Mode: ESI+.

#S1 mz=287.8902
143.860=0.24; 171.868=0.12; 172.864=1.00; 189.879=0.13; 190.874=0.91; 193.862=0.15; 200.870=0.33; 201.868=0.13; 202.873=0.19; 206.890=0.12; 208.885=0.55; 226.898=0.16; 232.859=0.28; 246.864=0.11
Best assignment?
Reads as inorganic or metal-containing ion. (p = 0.80). RT 12.3 min.

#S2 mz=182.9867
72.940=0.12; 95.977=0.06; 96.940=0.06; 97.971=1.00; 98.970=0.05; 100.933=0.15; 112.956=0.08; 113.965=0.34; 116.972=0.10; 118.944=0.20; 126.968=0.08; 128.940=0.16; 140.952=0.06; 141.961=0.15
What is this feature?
Reads as inorganic or metal-containing ion. (p = 0.80). RT 12.4 min.

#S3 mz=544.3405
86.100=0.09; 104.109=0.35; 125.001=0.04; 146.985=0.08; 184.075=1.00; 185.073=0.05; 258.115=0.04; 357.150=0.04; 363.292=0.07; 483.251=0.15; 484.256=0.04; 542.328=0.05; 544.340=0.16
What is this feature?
Probably LPC 20:4, C28H50NO7P, as [M+H]+. (p = 0.72). RT 6.4 min.
Peak assignments: 104.109 = C5H14NO+; 125.001 = C2H6O4P+; 146.985 = C4H4O4P+; 363.292 = C23H39O3+; 544.340 = precursor

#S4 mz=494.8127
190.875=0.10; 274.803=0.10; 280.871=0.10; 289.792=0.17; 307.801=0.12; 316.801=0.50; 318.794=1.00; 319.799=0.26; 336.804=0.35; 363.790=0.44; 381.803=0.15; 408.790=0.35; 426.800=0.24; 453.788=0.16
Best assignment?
Reads as inorganic or metal-containing ion. (p = 0.80). RT 10.4 min.

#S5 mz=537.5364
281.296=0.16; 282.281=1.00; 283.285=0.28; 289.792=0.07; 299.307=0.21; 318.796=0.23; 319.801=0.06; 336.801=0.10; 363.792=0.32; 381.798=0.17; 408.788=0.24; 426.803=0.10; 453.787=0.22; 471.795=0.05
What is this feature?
[M+H]+ of C34H68N2O2; a weak lead is N-[2-(hexadecanoylamino)ethyl]hexadecanamide, CCCCCCCCCCCCCCCC(=O)NCCNC(=O)CCCCCCCCCCCCCCC or something close to it. RT 11.5 min.

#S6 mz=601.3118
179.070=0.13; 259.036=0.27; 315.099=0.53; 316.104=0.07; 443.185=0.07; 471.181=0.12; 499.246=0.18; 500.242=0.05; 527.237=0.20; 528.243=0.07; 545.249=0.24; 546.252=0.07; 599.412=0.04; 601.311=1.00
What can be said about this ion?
C28H51NaO10P+; most likely C28H51O10P as [M+Na]+. No structure assigned. (p = 0.83). RT 8.3 min.
Peak assignments: 443.185 = C19H33NaO8P+; 471.181 = C20H33NaO9P+; 527.237 = C24H41NaO9P+ (C4H10O lost); 545.249 = C24H43NaO10P+ (C4H8 lost); 601.311 = precursor

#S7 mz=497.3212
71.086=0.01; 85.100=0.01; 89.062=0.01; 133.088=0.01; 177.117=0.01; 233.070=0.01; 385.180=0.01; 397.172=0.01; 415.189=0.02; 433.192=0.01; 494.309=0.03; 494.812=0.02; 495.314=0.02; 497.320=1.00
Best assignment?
Small ions: 89.062 C4H9O2+, 85.100 C6H13+, 71.086 C5H11+. No confident formula. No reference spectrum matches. RT 7.2 min.

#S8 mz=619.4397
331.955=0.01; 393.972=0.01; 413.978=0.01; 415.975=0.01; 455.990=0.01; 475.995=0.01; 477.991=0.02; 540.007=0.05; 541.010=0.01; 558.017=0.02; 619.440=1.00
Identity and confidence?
The ion is C31H64NaO10+. Another ion of the same compound would help confirm this. RT 7.3 min.

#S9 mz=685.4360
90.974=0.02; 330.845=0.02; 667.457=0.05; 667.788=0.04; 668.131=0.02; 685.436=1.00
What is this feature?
Ion formula probably C42H63NaO4P+. Another ion of the same compound would help confirm this. RT 11.4 min.

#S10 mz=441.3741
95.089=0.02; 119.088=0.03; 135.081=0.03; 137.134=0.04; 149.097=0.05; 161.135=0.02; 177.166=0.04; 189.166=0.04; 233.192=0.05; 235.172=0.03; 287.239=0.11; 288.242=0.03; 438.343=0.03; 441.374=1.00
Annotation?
Likely 11-oxo-alpha-amyrin, CC1CCC2(C)CCC3(C)C(=CC(=O)C4C5(C)CCC(O)C(C)(C)C5CCC43C)C2C1C or a close isomer (C30H48O2, [M+H]+). Class: Prenol lipids. (p = 0.78). RT 9.0 min.
Peak assignments: 119.088 = C9H11+; 135.081 = C9H11O+; 137.134 = C10H17+; 149.097 = C10H13O+; 177.166 = C13H21+; 189.166 = C14H21+; 233.192 = C16H25O+; 235.172 = C15H23O2+; 287.239 = C20H31O+; 441.374 = precursor
Possible structures for C30H48O2 [M+H]+ (probability): 11-oxo-alpha-amyrin, CC1CCC2(C)CCC3(C)C(=CC(=O)C4C5(C)CCC(O)C(C)(C)C5CCC43C)C2C1C 0.45; 11-oxo-beta-amyrin, CC1(C)CCC2(C)CCC3(C)C(=CC(=O)C4C5(C)CCC(O)C(C)(C)C5CCC43C)C2C1 0.30; not listed 0.25

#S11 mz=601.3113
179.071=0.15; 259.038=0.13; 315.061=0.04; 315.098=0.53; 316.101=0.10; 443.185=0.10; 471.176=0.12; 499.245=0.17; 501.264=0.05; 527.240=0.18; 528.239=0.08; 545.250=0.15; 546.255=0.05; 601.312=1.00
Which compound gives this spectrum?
C28H51NaO10P+; most likely C28H51O10P as [M+Na]+. No structure assigned. (p = 0.83). RT 8.3 min.
Peak assignments: 443.185 = C19H33NaO8P+; 471.176 = C20H33NaO9P+; 527.240 = C24H41NaO9P+ (C4H10O lost); 545.250 = C24H43NaO10P+ (C4H8 lost); 601.312 = precursor

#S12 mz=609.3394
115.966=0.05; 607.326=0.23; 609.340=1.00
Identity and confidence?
Ion formula probably C34H50NaO8+. A better scan would help confirm this. RT 11.2 min.

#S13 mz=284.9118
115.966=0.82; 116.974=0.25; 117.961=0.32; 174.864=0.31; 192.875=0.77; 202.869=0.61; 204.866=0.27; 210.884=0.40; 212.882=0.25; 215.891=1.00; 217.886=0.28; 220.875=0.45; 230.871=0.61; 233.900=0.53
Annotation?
Reads as inorganic or metal-containing ion. (p = 0.80). RT 10.7 min.

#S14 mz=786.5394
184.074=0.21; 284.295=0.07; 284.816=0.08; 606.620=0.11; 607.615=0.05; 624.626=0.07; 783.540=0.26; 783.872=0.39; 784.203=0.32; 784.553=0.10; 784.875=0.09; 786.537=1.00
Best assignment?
Ion formula probably C42H77NO10P+. A better scan would help confirm this. RT 9.6 min.

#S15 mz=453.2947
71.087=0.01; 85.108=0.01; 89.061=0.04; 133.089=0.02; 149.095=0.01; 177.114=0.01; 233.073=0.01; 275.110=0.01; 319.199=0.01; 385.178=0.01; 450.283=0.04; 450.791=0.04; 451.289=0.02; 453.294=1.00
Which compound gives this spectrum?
Small ions: 89.061 C4H9O2+, 71.087 C5H11+. No confident formula. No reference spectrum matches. RT 7.2 min.

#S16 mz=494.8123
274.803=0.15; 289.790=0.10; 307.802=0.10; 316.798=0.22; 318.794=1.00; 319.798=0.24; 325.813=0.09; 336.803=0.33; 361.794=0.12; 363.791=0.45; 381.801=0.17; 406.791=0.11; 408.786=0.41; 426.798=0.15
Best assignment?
Reads as inorganic or metal-containing ion. (p = 0.80). RT 10.9 min.

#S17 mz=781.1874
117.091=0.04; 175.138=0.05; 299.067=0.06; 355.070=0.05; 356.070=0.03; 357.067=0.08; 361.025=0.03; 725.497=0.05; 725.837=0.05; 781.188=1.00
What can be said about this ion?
Reads as siloxane background ion. A better scan would help confirm this. (p = 0.89). RT 10.1 min.

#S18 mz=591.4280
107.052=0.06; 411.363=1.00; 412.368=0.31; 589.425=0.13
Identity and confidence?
Ion formula probably C35H59O7+. (p = 0.67). RT 8.0 min.
Peak assignments: 411.363 = C29H47O+
Possible structures for C35H58O7 [M+H]+ (probability): CCC(CCC(C)C1CCC2C3C(=O)C=C4CC(OC5OC(CO)C(O)C(O)C5O)CCC4(C)C3CCC12C)C(C)C 0.47; not listed 0.53

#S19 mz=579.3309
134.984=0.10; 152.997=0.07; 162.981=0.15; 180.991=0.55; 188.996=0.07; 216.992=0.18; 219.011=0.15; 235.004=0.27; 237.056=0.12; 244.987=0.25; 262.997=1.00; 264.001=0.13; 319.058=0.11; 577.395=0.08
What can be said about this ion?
C28H52O10P+; most likely C28H51O10P as [M+H]+. No structure assigned. (p = 0.84). RT 8.3 min.
Peak assignments: 134.984 = C3H4O4P+; 152.997 = C3H6O5P+; 162.981 = C4H4O5P+; 180.991 = C4H6O6P+; 188.996 = C6H6O5P+; 216.992 = C7H6O6P+; 244.987 = C8H6O7P+
Possible structures for C28H51O10P [M+H]+ (probability): CCCCOC(=O)CC(C(=O)OCCCC)P(=O)(OCCCC)C(CC(=O)OCCCC)C(=O)OCCCC (in silico) 0.18; not listed 0.82

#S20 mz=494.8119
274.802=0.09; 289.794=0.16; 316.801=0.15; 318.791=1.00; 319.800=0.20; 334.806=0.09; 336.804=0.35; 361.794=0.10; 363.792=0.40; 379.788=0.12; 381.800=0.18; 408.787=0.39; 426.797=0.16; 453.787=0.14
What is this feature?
Reads as inorganic or metal-containing ion. (p = 0.80). RT 10.3 min.

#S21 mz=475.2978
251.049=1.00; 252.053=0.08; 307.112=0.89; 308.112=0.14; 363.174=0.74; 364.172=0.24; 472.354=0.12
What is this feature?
C28H44O4P+; most likely C28H43O4P as [M+H]+. No structure assigned. Class: Organic phosphoric acids and derivatives. (p = 0.90). RT 8.1 min.
Peak assignments: 307.112 = C16H20O4P+; 363.174 = C20H28O4P+
Possible structures for C28H43O4P [M+H]+ (probability): bis(2,4-ditert-butylphenyl) hydrogen phosphate, CC(C)(C)c1ccc(OP(=O)(O)Oc2ccc(C(C)(C)C)cc2C(C)(C)C)c(C(C)(C)C)c1 0.30; bis(2,6-ditert-butylphenyl) hydrogen phosphate, CC(C)(C)c1cccc(C(C)(C)C)c1OP(=O)(O)Oc1c(C(C)(C)C)cccc1C(C)(C)C 0.07; CC(C)(C)CC(C)(C)c1ccc(OP(=O)(O)Oc2ccc(C(C)(C)CC(C)(C)C)cc2)cc1 0.04; bis(3,5-ditert-butylphenyl) hydrogen phosphate, CC(C)(C)c1cc(OP(=O)(O)Oc2cc(C(C)(C)C)cc(C(C)(C)C)c2)cc(C(C)(C)C)c1 0.03; not listed 0.56

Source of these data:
Organism: Homo sapiens
Acquired on: maXis
Clinical group: pregnant
Material: vaginal swab
Method: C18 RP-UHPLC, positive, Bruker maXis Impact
Treatment: before probiotic supplement
Study: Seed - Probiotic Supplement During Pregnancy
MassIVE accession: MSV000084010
